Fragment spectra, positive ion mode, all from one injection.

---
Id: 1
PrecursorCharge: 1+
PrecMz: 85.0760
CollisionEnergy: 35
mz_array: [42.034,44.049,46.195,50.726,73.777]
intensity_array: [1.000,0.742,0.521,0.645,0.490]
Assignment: The ion is C4H9N2+. (p = 0.98). Observed at 256 s.
Annotated peaks: 42.034: C2H4N+ loss of C2H5N; 44.049: C2H6N+ loss of C2H3N

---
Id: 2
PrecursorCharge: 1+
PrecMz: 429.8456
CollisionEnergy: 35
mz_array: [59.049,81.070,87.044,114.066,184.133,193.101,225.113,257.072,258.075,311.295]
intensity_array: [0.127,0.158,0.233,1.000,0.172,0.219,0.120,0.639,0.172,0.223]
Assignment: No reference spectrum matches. Formula: undetermined. Small ions: 114.066 C4H8N3O+, 87.044 C4H7O2+, 81.070 C6H9+, 59.049 C3H7O+. Observed at 256 s.

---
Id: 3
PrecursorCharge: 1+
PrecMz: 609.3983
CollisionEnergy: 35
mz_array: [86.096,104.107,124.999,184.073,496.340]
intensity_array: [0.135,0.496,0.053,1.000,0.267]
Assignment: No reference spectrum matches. Ranked ion formulas (unconfirmed): C28H58N4O8P+, score 0.25. Small ions: 104.107 C5H14NO+, 86.096 C5H12N+. Observed at 256 s.

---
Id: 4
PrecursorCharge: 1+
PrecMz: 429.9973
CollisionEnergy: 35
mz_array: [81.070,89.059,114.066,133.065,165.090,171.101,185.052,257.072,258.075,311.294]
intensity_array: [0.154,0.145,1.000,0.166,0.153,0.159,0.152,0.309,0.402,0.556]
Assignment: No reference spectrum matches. Formula: undetermined. Small ions: 171.101 C9H15O3+, 114.066 C4H8N3O+, 89.059 C4H9O2+, 81.070 C6H9+. Observed at 258 s.

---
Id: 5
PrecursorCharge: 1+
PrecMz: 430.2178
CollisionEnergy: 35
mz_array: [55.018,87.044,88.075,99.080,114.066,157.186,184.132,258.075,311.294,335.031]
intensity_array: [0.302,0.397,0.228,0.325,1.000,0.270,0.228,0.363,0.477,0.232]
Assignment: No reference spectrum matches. Formula: undetermined. Small ions: 114.066 C4H8N3O+, 99.080 C6H11O+, 88.075 C4H10NO+, 87.044 C4H7O2+, 55.018 C3H3O+. Observed at 259 s.

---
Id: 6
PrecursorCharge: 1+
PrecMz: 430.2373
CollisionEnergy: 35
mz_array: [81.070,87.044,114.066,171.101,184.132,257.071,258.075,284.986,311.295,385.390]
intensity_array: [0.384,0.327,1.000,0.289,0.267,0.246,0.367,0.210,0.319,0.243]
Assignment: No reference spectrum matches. Formula: undetermined. Small ions: 171.101 C9H15O3+, 114.066 C4H8N3O+, 87.044 C4H7O2+, 81.070 C6H9+. Observed at 259 s.

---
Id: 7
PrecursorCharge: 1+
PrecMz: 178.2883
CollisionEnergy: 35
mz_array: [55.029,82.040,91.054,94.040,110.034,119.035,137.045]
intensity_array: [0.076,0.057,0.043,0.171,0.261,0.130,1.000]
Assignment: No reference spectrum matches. Formula: undetermined. Observed at 260 s.

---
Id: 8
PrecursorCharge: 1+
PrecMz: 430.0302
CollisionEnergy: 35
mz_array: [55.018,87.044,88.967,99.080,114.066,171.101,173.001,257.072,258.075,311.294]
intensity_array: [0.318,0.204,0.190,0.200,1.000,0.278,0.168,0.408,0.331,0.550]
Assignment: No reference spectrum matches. Formula: undetermined. Small ions: 171.101 C9H15O3+, 114.066 C4H8N3O+, 99.080 C6H11O+, 87.044 C4H7O2+, 55.018 C3H3O+. Observed at 262 s.

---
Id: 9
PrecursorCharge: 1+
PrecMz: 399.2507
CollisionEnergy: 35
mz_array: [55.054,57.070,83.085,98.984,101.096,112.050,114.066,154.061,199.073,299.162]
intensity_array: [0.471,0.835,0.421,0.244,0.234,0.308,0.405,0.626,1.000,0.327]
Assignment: Tentatively Tri(butoxyethyl)phosphate, CCCCOCCOP(=O)(OCCOCCCC)OCCOCCCC (C18H39O7P, [M+H]+). Class: Organic phosphoric acids and derivatives. (p = 0.53). Observed at 266 s.
Annotated peaks: 55.054: C4H7+; 57.070: C4H9+; 83.085: C6H11+; 98.984: H4O4P+; 101.096: C6H13O+; 199.073: C6H16O5P+
Possible structures for C18H39O7P [M+H]+ (probability): Tri(butoxyethyl)phosphate, CCCCOCCOP(=O)(OCCOCCCC)OCCOCCCC (53%); none of these (47%)

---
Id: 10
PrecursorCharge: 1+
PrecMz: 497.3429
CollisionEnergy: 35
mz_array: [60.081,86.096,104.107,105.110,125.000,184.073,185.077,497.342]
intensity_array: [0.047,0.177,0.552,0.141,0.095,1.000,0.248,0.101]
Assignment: The ion is C24H51NO7P+. Class: Glycerophospholipids. What was isolated is the M+1 isotope of that ion. (p = 0.98). Observed at 267 s.

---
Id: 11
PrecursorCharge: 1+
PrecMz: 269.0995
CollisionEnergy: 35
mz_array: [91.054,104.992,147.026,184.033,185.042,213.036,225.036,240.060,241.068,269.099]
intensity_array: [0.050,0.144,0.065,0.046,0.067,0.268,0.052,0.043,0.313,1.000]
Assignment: [M+H]+ of C17H16OS; probably 2,4-Diethyl-thioxanthen-9-one, CCc1cc(CC)c2sc3ccccc3c(=O)c2c1 or a near isomer. Class: Benzothiophenes. (p = 0.89). Observed at 268 s.
Annotated peaks: 91.054: C7H7+; 147.026: C9H7S+; 184.033: C12H8S+•; 185.042: C12H9S+ loss of C5H8O; 213.036: C13H9OS+ loss of C4H8; 225.036: C14H9OS+ loss of C3H8; 240.060: C15H12OS+•; 241.068: C15H13OS+ loss of C2H4; 269.099: C17H17OS+ (precursor)
Possible structures for C17H16OS [M+H]+ (probability): 2,4-Diethyl-thioxanthen-9-one, CCc1cc(CC)c2sc3ccccc3c(=O)c2c1 (44%); none of these (56%)

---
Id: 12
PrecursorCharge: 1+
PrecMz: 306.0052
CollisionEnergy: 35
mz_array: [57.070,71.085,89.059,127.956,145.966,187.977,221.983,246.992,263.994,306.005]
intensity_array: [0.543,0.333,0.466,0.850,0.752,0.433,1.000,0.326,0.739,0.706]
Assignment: Likely inorganic or metal-containing ion. (p = 0.80). Observed at 270 s.

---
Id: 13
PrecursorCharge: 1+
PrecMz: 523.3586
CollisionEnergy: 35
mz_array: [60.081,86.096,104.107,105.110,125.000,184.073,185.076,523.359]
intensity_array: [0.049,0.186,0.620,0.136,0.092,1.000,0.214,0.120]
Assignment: The ion is C26H53NO7P+. Class: Glycerophospholipids. What was isolated is the M+1 isotope of that ion. (p = 0.98). Observed at 271 s.

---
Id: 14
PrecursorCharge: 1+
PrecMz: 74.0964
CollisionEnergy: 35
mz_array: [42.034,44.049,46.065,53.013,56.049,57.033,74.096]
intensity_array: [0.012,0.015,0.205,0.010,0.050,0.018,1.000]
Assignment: The ion is C4H12N+. Class: Organonitrogen compounds. (p = 1.00). Observed at 272 s.
Annotated peaks: 44.049: C2H6N+ loss of C2H6; 46.065: C2H8N+ loss of C2H4; 74.096: C4H12N+ (precursor)

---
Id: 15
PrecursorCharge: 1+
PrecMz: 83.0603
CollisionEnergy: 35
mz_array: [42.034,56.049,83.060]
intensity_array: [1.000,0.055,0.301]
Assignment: The ion is C4H7N2+. May be an in-source fragment. (p = 0.99). Observed at 274 s.
Annotated peaks: 42.034: C2H4N+ loss of C2H3N; 56.049: C3H6N+ loss of HCN; 83.060: C4H7N2+ (precursor)

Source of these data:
Organism or sample type: Homo sapiens
Acquired on: Thermo Orbitrap Fusion Lumos Tribrid
Material: bone marrow serum
Treatment: CD19 CAR T cell therapy
Time: day 28 after CAR T infusion
Clinical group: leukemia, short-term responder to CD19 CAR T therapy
Method: HILIC positive
Sample: outcome: Short term responders
Project: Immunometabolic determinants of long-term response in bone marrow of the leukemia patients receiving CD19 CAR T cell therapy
